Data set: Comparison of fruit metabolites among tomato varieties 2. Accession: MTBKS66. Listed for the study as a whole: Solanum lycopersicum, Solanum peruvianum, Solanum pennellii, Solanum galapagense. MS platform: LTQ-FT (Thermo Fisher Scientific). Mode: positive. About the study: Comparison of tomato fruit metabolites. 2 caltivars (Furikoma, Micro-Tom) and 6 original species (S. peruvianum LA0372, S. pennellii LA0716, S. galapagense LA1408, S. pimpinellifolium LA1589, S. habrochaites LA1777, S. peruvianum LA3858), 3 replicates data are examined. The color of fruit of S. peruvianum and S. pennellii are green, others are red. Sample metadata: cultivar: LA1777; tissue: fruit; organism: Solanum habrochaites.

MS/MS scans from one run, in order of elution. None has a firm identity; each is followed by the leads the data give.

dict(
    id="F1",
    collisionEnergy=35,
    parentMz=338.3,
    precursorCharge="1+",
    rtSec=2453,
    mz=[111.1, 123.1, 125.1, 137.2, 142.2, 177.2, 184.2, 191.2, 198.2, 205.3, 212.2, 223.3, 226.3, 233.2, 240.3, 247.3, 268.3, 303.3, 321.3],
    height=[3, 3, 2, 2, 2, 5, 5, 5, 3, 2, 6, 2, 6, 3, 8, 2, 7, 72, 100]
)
Tentative composition C22H44NO+. A better scan would help confirm this.

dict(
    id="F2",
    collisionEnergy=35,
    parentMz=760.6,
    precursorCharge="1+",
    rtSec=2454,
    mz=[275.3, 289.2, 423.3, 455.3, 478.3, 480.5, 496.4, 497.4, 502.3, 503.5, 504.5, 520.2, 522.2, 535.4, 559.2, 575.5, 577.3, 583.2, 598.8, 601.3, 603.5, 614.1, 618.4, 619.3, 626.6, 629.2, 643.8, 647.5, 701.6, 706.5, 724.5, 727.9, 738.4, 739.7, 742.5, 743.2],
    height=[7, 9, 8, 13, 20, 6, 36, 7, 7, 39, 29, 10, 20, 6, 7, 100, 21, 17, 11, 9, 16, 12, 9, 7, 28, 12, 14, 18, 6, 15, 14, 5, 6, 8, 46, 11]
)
Tentative composition C42H83NO8P+. A better scan would help confirm this.

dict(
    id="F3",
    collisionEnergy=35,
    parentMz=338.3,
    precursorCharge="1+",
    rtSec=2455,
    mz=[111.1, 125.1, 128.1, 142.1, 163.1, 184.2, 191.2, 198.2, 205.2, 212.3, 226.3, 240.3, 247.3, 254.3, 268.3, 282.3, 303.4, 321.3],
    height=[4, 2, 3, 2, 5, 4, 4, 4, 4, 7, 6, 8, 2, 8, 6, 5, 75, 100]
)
Tentative composition C22H44NO+. A better scan would help confirm this.

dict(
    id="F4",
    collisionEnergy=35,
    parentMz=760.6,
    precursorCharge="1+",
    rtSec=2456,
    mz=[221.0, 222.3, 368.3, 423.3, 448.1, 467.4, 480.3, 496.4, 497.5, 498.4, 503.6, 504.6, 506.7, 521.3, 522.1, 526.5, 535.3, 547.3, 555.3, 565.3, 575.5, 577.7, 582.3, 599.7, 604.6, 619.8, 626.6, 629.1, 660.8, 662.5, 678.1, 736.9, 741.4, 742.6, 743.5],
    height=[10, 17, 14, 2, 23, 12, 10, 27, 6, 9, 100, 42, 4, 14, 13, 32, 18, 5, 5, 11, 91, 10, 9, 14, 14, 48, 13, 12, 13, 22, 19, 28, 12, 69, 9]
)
A weak lead: PC 34:1, C42H82NO8P, [M+H]+.

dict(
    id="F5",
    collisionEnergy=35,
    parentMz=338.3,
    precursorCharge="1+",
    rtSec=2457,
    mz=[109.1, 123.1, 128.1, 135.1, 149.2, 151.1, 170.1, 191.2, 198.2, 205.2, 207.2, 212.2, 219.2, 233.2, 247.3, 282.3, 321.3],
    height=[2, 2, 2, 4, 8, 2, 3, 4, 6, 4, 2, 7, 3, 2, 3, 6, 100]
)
Tentative composition C22H44NO+. A better scan would help confirm this.

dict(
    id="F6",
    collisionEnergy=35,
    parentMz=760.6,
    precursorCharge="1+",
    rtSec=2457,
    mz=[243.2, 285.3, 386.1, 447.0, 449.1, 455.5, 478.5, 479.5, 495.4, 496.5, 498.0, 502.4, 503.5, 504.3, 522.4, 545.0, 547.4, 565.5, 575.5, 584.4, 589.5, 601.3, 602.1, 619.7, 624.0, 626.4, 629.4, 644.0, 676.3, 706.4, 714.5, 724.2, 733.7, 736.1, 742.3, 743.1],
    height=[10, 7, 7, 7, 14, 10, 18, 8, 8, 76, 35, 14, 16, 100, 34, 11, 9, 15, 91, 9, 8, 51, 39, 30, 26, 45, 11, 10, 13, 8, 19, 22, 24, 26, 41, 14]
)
Tentative composition C42H83NO8P+. A better scan would help confirm this.

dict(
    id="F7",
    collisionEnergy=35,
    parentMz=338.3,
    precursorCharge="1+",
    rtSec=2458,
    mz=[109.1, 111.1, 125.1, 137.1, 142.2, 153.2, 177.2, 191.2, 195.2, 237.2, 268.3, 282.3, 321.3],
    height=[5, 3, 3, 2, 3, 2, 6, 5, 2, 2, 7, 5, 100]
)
Tentative composition C22H44NO+. A better scan would help confirm this.

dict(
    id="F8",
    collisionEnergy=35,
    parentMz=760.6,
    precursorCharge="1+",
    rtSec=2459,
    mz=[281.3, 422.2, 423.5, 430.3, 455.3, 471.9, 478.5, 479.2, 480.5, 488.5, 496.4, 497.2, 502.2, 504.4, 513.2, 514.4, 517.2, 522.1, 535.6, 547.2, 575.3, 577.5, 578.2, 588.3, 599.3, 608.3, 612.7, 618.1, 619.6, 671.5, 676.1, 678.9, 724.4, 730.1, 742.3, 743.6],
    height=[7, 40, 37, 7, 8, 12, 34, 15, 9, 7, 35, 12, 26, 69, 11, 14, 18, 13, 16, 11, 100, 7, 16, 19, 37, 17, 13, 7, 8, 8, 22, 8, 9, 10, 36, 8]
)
Tentative composition C42H83NO8P+.

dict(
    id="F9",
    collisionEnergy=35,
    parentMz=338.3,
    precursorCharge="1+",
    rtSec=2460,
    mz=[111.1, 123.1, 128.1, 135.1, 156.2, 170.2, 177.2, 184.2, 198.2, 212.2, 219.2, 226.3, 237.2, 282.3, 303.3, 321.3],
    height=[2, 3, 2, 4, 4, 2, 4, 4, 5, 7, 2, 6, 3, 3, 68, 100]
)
Tentative composition C22H44NO+. A better scan would help confirm this.

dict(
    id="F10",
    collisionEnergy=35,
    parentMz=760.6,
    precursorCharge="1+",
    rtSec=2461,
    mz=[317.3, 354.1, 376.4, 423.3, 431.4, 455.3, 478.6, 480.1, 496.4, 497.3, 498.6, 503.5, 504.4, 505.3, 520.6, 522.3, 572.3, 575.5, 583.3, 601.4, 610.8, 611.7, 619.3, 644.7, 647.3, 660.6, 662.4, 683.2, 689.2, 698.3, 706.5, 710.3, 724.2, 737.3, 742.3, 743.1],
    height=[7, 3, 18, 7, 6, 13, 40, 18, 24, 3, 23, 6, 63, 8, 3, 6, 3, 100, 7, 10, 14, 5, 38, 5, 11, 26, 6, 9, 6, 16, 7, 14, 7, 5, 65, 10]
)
Tentative composition C42H83NO8P+.

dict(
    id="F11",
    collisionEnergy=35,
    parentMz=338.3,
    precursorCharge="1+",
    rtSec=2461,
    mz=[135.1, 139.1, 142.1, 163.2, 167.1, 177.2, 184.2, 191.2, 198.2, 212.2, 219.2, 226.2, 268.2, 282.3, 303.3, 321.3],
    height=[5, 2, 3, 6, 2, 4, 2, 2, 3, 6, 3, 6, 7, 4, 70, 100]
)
Tentative composition C22H44NO+. A better scan would help confirm this.

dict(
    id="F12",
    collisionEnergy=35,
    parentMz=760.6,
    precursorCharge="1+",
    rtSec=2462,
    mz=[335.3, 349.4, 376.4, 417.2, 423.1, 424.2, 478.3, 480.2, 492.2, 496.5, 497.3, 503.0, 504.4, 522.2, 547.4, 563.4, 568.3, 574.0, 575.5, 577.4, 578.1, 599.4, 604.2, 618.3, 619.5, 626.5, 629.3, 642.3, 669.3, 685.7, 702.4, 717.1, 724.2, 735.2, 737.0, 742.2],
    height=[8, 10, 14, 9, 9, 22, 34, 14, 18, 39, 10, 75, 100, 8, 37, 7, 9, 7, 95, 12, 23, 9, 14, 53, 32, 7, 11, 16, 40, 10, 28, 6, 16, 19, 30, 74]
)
Tentative composition C42H83NO8P+. A better scan would help confirm this.

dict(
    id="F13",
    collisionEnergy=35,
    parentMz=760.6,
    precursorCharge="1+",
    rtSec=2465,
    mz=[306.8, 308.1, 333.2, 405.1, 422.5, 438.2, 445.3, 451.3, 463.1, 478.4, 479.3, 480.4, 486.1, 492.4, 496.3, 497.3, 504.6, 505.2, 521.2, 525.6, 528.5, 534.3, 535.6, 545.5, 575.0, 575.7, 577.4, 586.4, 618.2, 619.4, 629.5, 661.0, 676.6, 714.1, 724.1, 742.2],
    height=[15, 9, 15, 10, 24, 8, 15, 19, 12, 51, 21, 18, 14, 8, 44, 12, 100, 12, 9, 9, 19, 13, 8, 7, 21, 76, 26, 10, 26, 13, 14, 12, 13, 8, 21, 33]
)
Tentative composition C42H83NO8P+. A better scan would help confirm this.

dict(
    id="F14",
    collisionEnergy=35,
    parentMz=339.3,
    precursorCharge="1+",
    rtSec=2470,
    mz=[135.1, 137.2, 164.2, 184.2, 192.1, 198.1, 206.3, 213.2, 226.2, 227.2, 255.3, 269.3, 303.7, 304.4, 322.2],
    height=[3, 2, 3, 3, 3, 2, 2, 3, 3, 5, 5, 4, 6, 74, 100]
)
Tentative composition C22H44NO+. The selected precursor is its M+1 isotope peak.

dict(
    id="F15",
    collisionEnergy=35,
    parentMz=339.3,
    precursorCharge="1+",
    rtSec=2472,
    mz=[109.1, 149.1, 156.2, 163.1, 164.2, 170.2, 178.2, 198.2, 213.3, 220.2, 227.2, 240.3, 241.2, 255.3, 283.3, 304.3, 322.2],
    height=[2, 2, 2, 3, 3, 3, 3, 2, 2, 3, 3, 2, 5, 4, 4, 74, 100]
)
Tentative composition C22H44NO+. The selected precursor is its M+1 isotope peak.

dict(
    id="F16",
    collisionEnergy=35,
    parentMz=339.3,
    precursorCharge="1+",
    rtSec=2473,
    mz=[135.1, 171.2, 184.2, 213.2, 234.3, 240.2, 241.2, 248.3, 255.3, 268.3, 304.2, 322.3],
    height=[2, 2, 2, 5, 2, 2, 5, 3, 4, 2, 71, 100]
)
Tentative composition C22H44NO+. The selected precursor is its M+1 isotope peak. Estimated probability 0.85.
